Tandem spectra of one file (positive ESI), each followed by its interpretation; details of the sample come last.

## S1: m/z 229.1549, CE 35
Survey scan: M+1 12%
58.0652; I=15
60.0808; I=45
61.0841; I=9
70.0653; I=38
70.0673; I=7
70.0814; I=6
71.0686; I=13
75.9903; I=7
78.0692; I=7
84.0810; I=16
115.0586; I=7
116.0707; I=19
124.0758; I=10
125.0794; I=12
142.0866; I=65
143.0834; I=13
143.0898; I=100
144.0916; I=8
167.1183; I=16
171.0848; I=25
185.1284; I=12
Composition C11H21N2O3+; not identified further. Elutes at 72 s.
Peak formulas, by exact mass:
- m/z 185.1284 C9H17N2O2+ (C2H4O lost)
- m/z 167.1183 C9H15N2O+ (C2H6O2 lost)
- m/z 142.0866 C7H12NO2+ (C4H9NO lost)
- m/z 124.0758 C7H10NO+ (C4H11NO2 lost)
- m/z 116.0707 C5H10NO2+ (C6H11NO lost)
- m/z 84.0810 C5H10N+ (C6H11NO3 lost)
- m/z 70.0653 C4H8N+ (C7H13NO3 lost)
- m/z 60.0808 C3H10N+ (C8H11NO3 lost)
- m/z 58.0652 C3H8N+ (C8H13NO3 lost)

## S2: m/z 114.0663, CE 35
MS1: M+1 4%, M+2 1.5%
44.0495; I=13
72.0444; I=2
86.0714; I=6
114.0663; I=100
Ion C4H8N3O+, likely [M+H]+ of C4H7N3O; structure open. Elutes at 72 s.
Peak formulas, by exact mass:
- m/z 114.0663 C4H8N3O+ precursor
- m/z 86.0714 C3H8N3+ (CO lost)
- m/z 72.0444 C3H6NO+ (CH2N2 lost)
- m/z 44.0495 C2H6N+ (C2H2N2O lost)
Candidates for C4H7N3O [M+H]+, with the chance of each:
- Creatinine, CN1CC(=O)NC1=N: 36%
- something else: 64%

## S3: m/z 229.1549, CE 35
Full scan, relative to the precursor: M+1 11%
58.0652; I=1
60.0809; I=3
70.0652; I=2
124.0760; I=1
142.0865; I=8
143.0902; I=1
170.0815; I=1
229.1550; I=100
[M]+ of C11H21N2O3, probably Tmap, CC(C(=O)N1CCCC1C(=O)[O-])[N+](C)(C)C. Elutes at 71 s.
Peak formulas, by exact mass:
- m/z 229.1550 C11H21N2O3+ precursor
- m/z 170.0815 C8H12NO3+ (C3H9N lost)
- m/z 142.0865 C7H12NO2+ (C4H9NO lost)
- m/z 124.0760 C7H10NO+ (C4H11NO2 lost)
- m/z 70.0652 C4H8N+ pyrrolinium (proline/pyrrolidine immonium)
- m/z 60.0809 C3H10N+ protonated trimethylamine
- m/z 58.0652 C3H8N+ (C8H13NO3 lost)
Candidates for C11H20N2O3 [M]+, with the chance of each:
- Tmap, CC(C(=O)N1CCCC1C(=O)[O-])[N+](C)(C)C: 71%
- something else: 29%

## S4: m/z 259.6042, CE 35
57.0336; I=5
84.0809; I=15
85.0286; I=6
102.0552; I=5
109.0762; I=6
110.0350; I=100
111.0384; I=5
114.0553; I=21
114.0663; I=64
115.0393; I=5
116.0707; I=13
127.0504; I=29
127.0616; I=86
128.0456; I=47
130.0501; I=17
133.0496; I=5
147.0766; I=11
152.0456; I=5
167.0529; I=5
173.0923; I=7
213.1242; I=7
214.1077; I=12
Small ions: 57.0336 C3H5O+. Elutes at 73 s.

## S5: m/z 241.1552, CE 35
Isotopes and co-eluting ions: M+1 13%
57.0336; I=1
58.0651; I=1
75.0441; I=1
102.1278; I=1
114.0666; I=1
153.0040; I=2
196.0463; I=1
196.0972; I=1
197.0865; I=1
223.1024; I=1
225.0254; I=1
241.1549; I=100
Composition C12H21N2O3+; not identified further. A better scan would help confirm this. Elutes at 72 s.

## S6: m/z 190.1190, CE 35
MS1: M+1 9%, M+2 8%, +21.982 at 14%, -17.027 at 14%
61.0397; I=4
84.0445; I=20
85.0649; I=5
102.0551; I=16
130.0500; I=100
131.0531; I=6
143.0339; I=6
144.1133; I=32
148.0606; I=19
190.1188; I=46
Ion C7H16N3O3+, likely [M+H]+ of C7H15N3O3; structure open. Elutes at 72 s.
Peak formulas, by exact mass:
- m/z 190.1188 C7H16N3O3+ precursor
- m/z 144.1133 C6H14N3O+ (CH2O2 lost)
- m/z 130.0500 C5H8NO3+ (C2H8N2 lost)
- m/z 102.0551 C4H8NO2+ (C3H8N2O lost)
- m/z 85.0649 C5H9O+ (C2H7N3O2 lost)
- m/z 84.0445 C4H6NO+ (C3H10N2O2 lost)

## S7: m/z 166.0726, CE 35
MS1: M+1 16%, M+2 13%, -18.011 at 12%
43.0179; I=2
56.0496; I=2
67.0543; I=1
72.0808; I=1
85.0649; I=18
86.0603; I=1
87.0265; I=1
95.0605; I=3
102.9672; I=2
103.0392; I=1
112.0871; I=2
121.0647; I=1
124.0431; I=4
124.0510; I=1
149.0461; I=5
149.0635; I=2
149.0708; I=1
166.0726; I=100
Ion C6H8N5O+, likely [M+H]+ of C6H7N5O; structure open. Elutes at 72 s.

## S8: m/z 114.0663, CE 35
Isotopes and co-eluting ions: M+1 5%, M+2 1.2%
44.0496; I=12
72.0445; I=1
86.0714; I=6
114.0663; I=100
Ion C4H8N3O+, likely [M+H]+ of C4H7N3O; structure open. Elutes at 71 s.
Peak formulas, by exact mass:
- m/z 114.0663 C4H8N3O+ precursor
- m/z 86.0714 C3H8N3+ (CO lost)
- m/z 72.0445 C3H6NO+ (CH2N2 lost)
- m/z 44.0496 C2H6N+ (C2H2N2O lost)
Candidates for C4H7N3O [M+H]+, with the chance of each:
- Creatinine, CN1CC(=O)NC1=N: 36%
- something else: 64%

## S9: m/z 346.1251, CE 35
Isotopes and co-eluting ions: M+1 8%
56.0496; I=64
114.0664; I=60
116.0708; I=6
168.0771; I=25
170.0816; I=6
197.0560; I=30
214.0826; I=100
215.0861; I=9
Tentatively 3-(3-amino-3-carboxypropyl)uridine, NC(CCn1c(=O)ccn(C2OC(CO)C(O)C2O)c1=O)C(=O)O (C13H19N3O8, [M+H]+). Elutes at 70 s.
Peak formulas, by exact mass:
- m/z 214.0826 C8H12N3O4+ (C5H8O4 lost)
- m/z 197.0560 C8H9N2O4+ (C5H11NO4 lost)
- m/z 168.0771 C7H10N3O2+ (C6H10O6 lost)
- m/z 114.0664 C4H8N3O+
- m/z 56.0496 C3H6N+
Candidates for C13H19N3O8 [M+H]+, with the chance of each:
- 3-(3-amino-3-carboxypropyl)uridine, NC(CCn1c(=O)ccn(C2OC(CO)C(O)C2O)c1=O)C(=O)O: 63%
- something else: 37%

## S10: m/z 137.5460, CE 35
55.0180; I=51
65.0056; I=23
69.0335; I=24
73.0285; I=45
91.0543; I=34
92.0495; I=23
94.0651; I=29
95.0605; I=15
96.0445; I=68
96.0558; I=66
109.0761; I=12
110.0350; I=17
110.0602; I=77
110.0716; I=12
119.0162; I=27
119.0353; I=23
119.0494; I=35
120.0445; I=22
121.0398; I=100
Unassigned. Elutes at 72 s.

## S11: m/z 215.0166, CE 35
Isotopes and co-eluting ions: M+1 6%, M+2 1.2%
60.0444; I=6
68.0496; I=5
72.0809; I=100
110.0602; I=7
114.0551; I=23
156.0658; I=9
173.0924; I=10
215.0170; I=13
Composition C6H8NaO7+; not identified further. A better scan would help confirm this. Much of the strong signal is not assigned to this ion. Elutes at 71 s.

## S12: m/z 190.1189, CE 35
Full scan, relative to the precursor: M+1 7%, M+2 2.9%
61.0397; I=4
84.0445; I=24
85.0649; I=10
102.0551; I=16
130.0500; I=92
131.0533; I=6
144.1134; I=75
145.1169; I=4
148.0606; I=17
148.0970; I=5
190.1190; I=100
Ion C7H16N3O3+, likely [M+H]+ of C7H15N3O3; structure open. Elutes at 71 s.
Peak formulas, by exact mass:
- m/z 190.1190 C7H16N3O3+ precursor
- m/z 148.0970 C6H14NO3+ (CH2N2 lost)
- m/z 144.1134 C6H14N3O+ (CH2O2 lost)
- m/z 130.0500 C5H8NO3+ (C2H8N2 lost)
- m/z 102.0551 C4H8NO2+ (C3H8N2O lost)
- m/z 85.0649 C5H9O+ (C2H7N3O2 lost)
- m/z 84.0445 C4H6NO+ (C3H10N2O2 lost)

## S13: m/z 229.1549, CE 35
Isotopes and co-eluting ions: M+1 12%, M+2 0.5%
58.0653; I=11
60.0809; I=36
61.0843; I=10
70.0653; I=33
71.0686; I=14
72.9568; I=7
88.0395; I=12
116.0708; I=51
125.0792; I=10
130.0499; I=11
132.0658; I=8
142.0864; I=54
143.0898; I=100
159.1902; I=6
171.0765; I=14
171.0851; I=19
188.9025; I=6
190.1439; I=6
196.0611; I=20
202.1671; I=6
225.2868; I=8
Composition C11H21N2O3+; not identified further. A better scan would help confirm this. Elutes at 70 s.
Peak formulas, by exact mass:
- m/z 190.1439 C9H20NO3+ (C2HN lost)
- m/z 171.0765 C7H11N2O3+ (C4H10 lost)
- m/z 142.0864 C7H12NO2+ (C4H9NO lost)
- m/z 132.0658 C5H10NO3+ (C6H11N lost)
- m/z 130.0499 C5H8NO3+ (C6H13N lost)
- m/z 116.0708 C5H10NO2+ (C6H11NO lost)
- m/z 88.0395 C3H6NO2+ (C8H15NO lost)
- m/z 70.0653 C4H8N+ (C7H13NO3 lost)
- m/z 60.0809 C3H10N+ (C8H11NO3 lost)
- m/z 58.0653 C3H8N+ (C8H13NO3 lost)

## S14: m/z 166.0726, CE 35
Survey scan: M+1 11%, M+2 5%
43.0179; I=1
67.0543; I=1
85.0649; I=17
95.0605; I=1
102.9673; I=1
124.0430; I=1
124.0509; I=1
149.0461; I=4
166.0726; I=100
Ion C6H8N5O+, likely [M+H]+ of C6H7N5O; structure open. Elutes at 71 s.

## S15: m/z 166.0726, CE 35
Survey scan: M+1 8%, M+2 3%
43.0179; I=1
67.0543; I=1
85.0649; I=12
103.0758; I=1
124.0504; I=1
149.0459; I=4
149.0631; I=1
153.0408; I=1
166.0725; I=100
Ion C6H8N5O+, likely [M+H]+ of C6H7N5O; structure open. Elutes at 69 s.

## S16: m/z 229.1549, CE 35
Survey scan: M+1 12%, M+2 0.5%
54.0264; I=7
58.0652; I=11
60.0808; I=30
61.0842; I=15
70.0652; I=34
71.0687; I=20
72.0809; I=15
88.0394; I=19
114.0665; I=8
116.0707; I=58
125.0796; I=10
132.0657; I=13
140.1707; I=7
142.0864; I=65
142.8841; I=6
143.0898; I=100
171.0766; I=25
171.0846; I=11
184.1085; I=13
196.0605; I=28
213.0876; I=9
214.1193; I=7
Composition C11H21N2O3+; not identified further. Likely class: Carboxylic acids and derivatives. A better scan would help confirm this. Elutes at 69 s.
Peak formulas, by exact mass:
- m/z 171.0766 C7H11N2O3+ (C4H10 lost)
- m/z 142.0864 C7H12NO2+ (C4H9NO lost)
- m/z 132.0657 C5H10NO3+ (C6H11N lost)
- m/z 116.0707 C5H10NO2+ (C6H11NO lost)
- m/z 88.0394 C3H6NO2+ (C8H15NO lost)
- m/z 72.0809 C4H10N+ (C7H11NO3 lost)
- m/z 70.0652 C4H8N+ (C7H13NO3 lost)
- m/z 60.0808 C3H10N+ (C8H11NO3 lost)
- m/z 58.0652 C3H8N+ (C8H13NO3 lost)

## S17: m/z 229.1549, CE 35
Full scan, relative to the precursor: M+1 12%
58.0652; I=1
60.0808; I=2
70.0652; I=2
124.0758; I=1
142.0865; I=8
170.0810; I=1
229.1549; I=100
[M]+ of C11H21N2O3, probably Tmap, CC(C(=O)N1CCCC1C(=O)[O-])[N+](C)(C)C. Likely class: Carboxylic acids and derivatives. Elutes at 72 s.
Peak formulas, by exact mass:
- m/z 229.1549 C11H21N2O3+ precursor
- m/z 170.0810 C8H12NO3+ (C3H9N lost)
- m/z 142.0865 C7H12NO2+ (C4H9NO lost)
- m/z 124.0758 C7H10NO+ (C4H11NO2 lost)
- m/z 70.0652 C4H8N+ pyrrolinium (proline/pyrrolidine immonium)
- m/z 60.0808 C3H10N+ protonated trimethylamine
- m/z 58.0652 C3H8N+ (C8H13NO3 lost)
Candidates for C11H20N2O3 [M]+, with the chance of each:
- Tmap, CC(C(=O)N1CCCC1C(=O)[O-])[N+](C)(C)C: 70%
- something else: 30%

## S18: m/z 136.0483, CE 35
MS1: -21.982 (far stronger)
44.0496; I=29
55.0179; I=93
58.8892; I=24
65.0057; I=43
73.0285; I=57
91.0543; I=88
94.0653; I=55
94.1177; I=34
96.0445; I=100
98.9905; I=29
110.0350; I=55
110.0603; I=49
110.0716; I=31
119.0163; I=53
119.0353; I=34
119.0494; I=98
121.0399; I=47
Composition C4H7N3NaO+; not identified further. This ion alone may not settle the call. Much of the strong signal is not assigned to this ion. Elutes at 70 s.

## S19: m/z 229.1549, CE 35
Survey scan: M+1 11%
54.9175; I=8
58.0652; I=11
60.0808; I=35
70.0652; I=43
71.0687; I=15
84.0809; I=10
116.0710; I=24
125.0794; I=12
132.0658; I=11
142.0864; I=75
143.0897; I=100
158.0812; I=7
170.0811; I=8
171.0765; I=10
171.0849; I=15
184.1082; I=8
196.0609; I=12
Composition C11H21N2O3+; not identified further. Elutes at 71 s.
Peak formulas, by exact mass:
- m/z 171.0765 C7H11N2O3+ (C4H10 lost)
- m/z 170.0811 C8H12NO3+ (C3H9N lost)
- m/z 158.0812 C7H12NO3+ (C4H9N lost)
- m/z 142.0864 C7H12NO2+ (C4H9NO lost)
- m/z 132.0658 C5H10NO3+ (C6H11N lost)
- m/z 116.0710 C5H10NO2+ (C6H11NO lost)
- m/z 84.0809 C5H10N+ (C6H11NO3 lost)
- m/z 70.0652 C4H8N+ (C7H13NO3 lost)
- m/z 60.0808 C3H10N+ (C8H11NO3 lost)
- m/z 58.0652 C3H8N+ (C8H13NO3 lost)

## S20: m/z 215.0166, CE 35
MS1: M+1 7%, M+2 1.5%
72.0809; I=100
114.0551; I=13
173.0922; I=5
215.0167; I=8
Composition C6H8NaO7+; not identified further. A better scan would help confirm this. Much of the strong signal is not assigned to this ion. Elutes at 72 s.

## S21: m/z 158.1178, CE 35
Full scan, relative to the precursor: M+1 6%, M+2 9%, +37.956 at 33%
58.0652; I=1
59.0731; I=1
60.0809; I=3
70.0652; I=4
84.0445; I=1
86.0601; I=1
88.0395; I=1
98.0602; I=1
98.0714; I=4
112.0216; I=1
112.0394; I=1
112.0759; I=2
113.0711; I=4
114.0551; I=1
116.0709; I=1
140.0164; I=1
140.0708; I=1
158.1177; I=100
Tentative composition C8H16NO2+. Elutes at 70 s.
Peak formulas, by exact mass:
- m/z 158.1177 C8H16NO2+ precursor
- m/z 116.0709 C5H10NO2+ (C3H6 lost)
- m/z 114.0551 C5H8NO2+ (C3H8 lost)
- m/z 112.0759 C6H10NO+ (C2H6O lost)
- m/z 98.0602 C5H8NO+ (C3H8O lost)
- m/z 88.0395 C3H6NO2+ (C5H10 lost)
- m/z 86.0601 C4H8NO+ (C4H8O lost)
- m/z 84.0445 C4H6NO+ (C4H10O lost)
- m/z 70.0652 C4H8N+ (C4H8O2 lost)
- m/z 60.0809 C3H10N+ (C5H6O2 lost)
- m/z 58.0652 C3H8N+ (C5H8O2 lost)

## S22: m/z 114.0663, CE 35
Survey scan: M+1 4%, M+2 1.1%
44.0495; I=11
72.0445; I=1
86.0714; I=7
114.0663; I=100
Ion C4H8N3O+, likely [M+H]+ of C4H7N3O; structure open. Elutes at 70 s.
Peak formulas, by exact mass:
- m/z 114.0663 C4H8N3O+ precursor
- m/z 86.0714 C3H8N3+ (CO lost)
- m/z 72.0445 C3H6NO+ (CH2N2 lost)
- m/z 44.0495 C2H6N+ (C2H2N2O lost)
Candidates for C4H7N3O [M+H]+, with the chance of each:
- Creatinine, CN1CC(=O)NC1=N: 36%
- something else: 64%

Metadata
Mass spectrometer: Thermo Orbitrap Exploris 480
Run type: pooled QC
Sample: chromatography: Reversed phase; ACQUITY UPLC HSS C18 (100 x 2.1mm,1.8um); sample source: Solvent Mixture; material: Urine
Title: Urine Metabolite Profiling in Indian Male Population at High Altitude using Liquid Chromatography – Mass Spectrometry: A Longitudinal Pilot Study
